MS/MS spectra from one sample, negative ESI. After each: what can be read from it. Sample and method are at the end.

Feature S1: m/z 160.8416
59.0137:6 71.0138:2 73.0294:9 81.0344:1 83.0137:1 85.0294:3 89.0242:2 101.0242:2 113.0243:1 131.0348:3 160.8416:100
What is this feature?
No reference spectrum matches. No confident formula. RT 3.8 min. CE 30.

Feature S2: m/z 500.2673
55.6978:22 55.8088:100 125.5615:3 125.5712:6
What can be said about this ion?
Ion formula probably C25H42NO7S-. This scan alone may not settle the call. Much of the strong signal is not assigned to this ion. RT 3.8 min. CE 30.

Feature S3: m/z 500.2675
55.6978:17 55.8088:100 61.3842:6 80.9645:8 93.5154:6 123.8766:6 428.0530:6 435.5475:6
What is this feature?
Ion formula probably C25H42NO7S-. This scan alone may not settle the call. Much of the strong signal is not assigned to this ion. RT 3.9 min. CE 30.

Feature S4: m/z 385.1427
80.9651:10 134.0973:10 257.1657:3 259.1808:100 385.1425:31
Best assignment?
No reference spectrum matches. Candidate ion formulas, none certain: C17H25N2O6S- (score 0.64, explains 94%). The first would be C17H26N2O6S as [M-H]-. Assuming C17H25N2O6S-: fragment formulas: 259.1808 C16H23N2O-, 134.0973 C9H12N-, 80.9651 HO3S-. RT 3.8 min. CE 30.

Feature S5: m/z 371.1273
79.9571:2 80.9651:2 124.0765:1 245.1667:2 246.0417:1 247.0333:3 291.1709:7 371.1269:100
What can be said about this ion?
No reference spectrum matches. Candidate ion formulas, none certain: C16H23N2O6S- (score 0.43, explains 63%). Losses from the precursor: SO3 to 291.1709. RT 3.8 min. CE 30.

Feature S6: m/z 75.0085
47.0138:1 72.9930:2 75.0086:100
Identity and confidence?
Ion formula C2H3O3-; adduct and structure open. This scan alone may not settle the call. RT 3.8 min. CE 30.

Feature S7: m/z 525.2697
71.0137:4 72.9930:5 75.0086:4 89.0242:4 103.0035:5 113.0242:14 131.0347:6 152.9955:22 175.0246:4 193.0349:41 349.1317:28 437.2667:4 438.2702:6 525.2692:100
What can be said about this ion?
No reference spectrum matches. No confident formula. RT 3.8 min. CE 30.

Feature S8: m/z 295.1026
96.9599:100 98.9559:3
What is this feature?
Reads as inorganic or metal-containing ion. The spectrum may be mixed. RT 3.9 min. CE 30.

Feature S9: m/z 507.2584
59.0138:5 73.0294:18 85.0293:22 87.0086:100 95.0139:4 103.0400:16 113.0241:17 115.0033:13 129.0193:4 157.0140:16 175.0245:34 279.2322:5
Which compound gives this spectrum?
Likely formula C27H40O9 ([M-H]-, ion C27H39O9-). This scan alone may not settle the call. RT 3.9 min. CE 30.
Assigned peaks: m/z 59.0138 C2H3O2-; m/z 73.0294 C3H5O2-; m/z 85.0293 C4H5O2-; m/z 87.0086 C3H3O3-; m/z 95.0139 C5H3O2-; m/z 103.0400 C4H7O3-; m/z 113.0241 C5H5O3-; m/z 115.0033 C4H3O4-; m/z 129.0193 C5H5O4-; m/z 157.0140 C6H5O5-; m/z 175.0245 C6H7O6-; m/z 279.2322 C18H31O2-

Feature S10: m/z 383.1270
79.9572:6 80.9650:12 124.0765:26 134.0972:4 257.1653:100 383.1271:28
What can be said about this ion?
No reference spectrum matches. Candidate ion formulas, none certain: C17H23N2O6S- (score 0.68, explains 100%). The first would be C17H24N2O6S as [M-H]-. Assuming C17H23N2O6S-: fragment formulas: 257.1653 C16H21N2O-, 124.0765 C7H10NO-, 80.9650 HO3S-. RT 3.8 min. CE 30.

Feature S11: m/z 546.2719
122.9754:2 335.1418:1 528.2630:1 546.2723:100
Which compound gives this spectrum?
Ion formula probably C26H44NO9S-. Another ion of the same compound would help confirm this. RT 3.8 min. CE 30.
Assigned peaks: m/z 122.9754 C2H3O4S-; m/z 528.2630 C26H42NO8S- loss of H2O; m/z 546.2723 C26H44NO9S- (precursor)

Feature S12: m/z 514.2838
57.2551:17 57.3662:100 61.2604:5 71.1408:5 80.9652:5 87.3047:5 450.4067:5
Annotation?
Ion formula probably C26H44NO7S-. This scan alone may not settle the call. Much of the strong signal is not assigned to this ion. RT 3.9 min. CE 30.

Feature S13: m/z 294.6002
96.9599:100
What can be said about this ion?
Reads as multiply charged ion. Another ion of the same compound would help confirm this. RT 3.9 min. CE 30.

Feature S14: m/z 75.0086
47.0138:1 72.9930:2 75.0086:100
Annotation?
Ion formula C2H3O3-; adduct and structure open. This scan alone may not settle the call. RT 3.8 min. CE 30.

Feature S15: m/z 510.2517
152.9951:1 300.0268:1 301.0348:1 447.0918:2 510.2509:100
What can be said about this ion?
Ion formula probably C26H40NO7S-. Another ion of the same compound would help confirm this. RT 3.8 min. CE 30.

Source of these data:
Source: Mus musculus
Instrument: Thermo Orbitrap Exploris 120
Preparation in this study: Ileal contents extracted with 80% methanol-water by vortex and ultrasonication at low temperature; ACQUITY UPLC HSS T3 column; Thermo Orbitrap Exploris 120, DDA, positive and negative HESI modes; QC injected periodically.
Extract: 80% methanol-water
Dose: 0 mg/kg
Time: 8 weeks
Material: ileal contents
Strain: C57BL/6J
Treatment: saline control (gavage)
Title: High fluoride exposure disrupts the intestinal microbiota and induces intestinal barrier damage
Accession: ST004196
